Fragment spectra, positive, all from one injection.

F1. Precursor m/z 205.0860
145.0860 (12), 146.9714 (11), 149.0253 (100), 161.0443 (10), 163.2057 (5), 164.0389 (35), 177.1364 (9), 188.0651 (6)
Likely formula C12H12O3 ([M+H]+, ion C12H13O3+). Some main peaks are unassigned, so the spectrum may be mixed. RT = 1793 s

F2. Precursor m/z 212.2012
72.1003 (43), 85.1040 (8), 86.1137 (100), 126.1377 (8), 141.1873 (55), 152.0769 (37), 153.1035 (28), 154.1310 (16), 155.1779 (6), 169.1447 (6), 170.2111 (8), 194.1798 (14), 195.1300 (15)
Tentative composition C13H26NO+. This scan alone may not settle the call. Some main peaks are unassigned, so the spectrum may be mixed. RT = 1803 s

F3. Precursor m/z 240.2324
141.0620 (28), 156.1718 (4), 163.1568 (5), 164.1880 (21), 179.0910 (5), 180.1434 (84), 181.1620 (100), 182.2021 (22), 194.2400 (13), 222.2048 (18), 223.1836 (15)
Tentative composition C15H30NO+. This scan alone may not settle the call. RT = 1804 s

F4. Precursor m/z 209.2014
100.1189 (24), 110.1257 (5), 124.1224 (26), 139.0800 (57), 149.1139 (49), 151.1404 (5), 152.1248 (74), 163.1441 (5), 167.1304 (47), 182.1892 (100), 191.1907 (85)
Neutral losses: H2O to 191.1907. RT = 1806 s

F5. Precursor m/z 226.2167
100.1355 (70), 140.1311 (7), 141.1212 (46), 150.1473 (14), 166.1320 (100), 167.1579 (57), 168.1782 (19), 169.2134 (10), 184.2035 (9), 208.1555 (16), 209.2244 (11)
Tentative composition C14H28NO+. This scan alone may not settle the call. RT = 1811 s

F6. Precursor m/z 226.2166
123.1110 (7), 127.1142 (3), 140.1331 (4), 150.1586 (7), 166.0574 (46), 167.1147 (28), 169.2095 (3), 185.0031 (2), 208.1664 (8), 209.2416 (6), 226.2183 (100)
Tentative composition C14H28NO+. This scan alone may not settle the call. RT = 1822 s

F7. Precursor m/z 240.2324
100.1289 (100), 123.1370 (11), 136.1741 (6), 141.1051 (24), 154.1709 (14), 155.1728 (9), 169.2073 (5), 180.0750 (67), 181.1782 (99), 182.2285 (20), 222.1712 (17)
Tentative composition C15H30NO+. This scan alone may not settle the call. RT = 1827 s

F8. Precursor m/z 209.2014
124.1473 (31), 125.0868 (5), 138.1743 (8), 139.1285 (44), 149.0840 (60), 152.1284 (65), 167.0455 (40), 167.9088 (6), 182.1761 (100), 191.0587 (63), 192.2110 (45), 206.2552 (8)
Likely siloxane background ion. This scan alone may not settle the call. Estimated probability 0.93. RT = 1829 s

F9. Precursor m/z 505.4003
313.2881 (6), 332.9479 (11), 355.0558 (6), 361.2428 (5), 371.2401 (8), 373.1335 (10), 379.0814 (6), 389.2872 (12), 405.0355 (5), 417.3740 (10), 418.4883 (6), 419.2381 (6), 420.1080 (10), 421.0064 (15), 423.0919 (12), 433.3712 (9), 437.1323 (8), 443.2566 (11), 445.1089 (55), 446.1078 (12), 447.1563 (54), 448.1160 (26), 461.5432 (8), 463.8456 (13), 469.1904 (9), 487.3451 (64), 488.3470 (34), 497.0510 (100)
Tentative composition C30H53N2O4+. This scan alone may not settle the call. RT = 1829 s

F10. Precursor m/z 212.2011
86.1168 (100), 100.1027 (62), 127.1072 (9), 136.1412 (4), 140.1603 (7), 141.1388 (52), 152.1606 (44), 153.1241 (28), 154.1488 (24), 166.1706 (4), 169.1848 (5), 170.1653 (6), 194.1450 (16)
Tentative composition C13H26NO+. This scan alone may not settle the call. Some main peaks are unassigned, so the spectrum may be mixed. RT = 1836 s

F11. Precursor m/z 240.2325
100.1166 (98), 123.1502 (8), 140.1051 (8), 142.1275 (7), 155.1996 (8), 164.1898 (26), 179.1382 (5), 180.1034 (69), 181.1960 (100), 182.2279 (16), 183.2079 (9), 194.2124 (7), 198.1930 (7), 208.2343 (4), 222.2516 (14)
Tentative composition C15H30NO+. RT = 1838 s

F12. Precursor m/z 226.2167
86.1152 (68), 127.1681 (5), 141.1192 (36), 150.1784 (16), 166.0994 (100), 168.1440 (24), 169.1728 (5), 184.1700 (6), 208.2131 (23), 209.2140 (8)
Tentative composition C14H28NO+. This scan alone may not settle the call. RT = 1845 s

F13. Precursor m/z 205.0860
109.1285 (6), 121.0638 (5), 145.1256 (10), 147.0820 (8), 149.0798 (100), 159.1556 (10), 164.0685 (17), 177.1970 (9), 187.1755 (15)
The ion is C12H13O3+. This scan alone may not settle the call. Some main peaks are unassigned, so the spectrum may be mixed. RT = 1848 s

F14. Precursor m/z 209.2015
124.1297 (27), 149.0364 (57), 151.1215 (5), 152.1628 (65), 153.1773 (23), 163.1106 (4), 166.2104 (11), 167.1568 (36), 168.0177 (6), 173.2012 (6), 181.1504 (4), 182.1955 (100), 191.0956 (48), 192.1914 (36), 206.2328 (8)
Likely siloxane background ion. This scan alone may not settle the call. Estimated probability 0.84. RT = 1851 s

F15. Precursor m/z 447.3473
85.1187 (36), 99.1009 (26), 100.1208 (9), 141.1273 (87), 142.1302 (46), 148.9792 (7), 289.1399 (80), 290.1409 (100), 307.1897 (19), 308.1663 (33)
Tentative composition C28H47O4+. Some main peaks are unassigned, so the spectrum may be mixed. RT = 1857 s

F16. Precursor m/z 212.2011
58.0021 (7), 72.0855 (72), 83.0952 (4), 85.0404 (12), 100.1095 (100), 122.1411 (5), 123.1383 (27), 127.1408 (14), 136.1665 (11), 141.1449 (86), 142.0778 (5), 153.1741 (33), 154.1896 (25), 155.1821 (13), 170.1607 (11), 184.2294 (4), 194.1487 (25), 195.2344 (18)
Tentative composition C13H26NO+. Some main peaks are unassigned, so the spectrum may be mixed. RT = 1858 s

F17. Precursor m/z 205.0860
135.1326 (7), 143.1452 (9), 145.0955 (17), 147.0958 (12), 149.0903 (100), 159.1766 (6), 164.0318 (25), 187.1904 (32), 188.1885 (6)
Tentative composition C12H13O3+. This scan alone may not settle the call. Some main peaks are unassigned, so the spectrum may be mixed. RT = 1859 s

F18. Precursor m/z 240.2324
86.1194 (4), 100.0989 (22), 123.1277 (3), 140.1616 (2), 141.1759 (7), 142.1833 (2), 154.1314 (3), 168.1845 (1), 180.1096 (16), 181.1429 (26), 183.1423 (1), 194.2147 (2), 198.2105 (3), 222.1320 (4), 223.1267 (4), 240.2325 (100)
Tentative composition C15H30NO+. This scan alone may not settle the call. RT = 1860 s

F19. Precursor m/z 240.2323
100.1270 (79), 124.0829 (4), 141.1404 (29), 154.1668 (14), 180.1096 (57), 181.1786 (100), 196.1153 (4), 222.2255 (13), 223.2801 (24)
Tentative composition C15H30NO+. This scan alone may not settle the call. RT = 1871 s

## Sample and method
Mass spectrometer: LTQ Velos ETD
Sample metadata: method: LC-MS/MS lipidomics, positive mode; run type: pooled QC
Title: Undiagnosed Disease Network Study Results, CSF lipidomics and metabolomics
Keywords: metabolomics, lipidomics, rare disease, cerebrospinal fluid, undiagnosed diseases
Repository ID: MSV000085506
